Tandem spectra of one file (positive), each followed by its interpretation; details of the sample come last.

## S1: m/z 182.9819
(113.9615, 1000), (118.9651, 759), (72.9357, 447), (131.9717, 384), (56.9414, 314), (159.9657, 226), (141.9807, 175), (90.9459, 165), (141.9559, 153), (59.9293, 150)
Reads as inorganic or metal-containing ion. (p = 0.80). Retention 428 s.

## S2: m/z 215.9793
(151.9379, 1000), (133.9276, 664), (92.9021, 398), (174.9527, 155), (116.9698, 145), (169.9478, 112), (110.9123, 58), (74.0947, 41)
Reads as inorganic or metal-containing ion. (p = 0.80). Retention 429 s.

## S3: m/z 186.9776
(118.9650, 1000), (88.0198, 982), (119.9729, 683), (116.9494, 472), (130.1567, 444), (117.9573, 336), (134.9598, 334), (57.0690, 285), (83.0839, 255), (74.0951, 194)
Reads as inorganic or metal-containing ion. (p = 0.80). Retention 429 s.

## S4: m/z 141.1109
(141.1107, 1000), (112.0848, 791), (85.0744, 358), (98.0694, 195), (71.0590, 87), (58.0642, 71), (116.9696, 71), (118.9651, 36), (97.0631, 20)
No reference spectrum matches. No formula scored well. Low-mass fragments fit 71.0590 C3H7N2+, 58.0642 C3H8N+. Retention 430 s.

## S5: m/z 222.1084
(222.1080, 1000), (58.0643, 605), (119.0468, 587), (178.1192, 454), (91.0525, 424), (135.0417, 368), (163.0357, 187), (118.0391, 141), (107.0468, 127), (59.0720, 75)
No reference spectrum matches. No formula scored well. Low-mass fragments fit 58.0643 C3H8N+. Retention 441 s.

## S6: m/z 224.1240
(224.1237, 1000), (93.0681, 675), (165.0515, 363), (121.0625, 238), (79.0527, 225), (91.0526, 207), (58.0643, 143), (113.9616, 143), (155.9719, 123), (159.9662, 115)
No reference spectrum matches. No formula scored well. Low-mass fragments fit 58.0643 C3H8N+. Retention 444 s.

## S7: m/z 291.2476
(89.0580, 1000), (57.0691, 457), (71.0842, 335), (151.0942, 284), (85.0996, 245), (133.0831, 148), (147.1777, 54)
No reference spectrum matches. No formula scored well. Low-mass fragments fit 71.0842 C5H11+, 57.0691 C4H9+. Retention 448 s.

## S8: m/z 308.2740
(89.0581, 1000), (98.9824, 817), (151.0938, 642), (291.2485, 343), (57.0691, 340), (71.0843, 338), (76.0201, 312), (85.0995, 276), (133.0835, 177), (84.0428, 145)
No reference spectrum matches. No formula scored well. Low-mass fragments fit 89.0581 C4H9O2+, 71.0843 C5H11+, 57.0691 C4H9+. Retention 448 s.

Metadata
Species: Mus musculus
Acquired on: Q Exactive
Study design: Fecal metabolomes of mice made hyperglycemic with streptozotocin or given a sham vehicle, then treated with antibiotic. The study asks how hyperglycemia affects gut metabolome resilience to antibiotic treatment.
Material: feces
Strain: C57BL/6J
Method: Q Exactive
Data set: Hyperglycemic Gut Antibiotic Resilience
Repository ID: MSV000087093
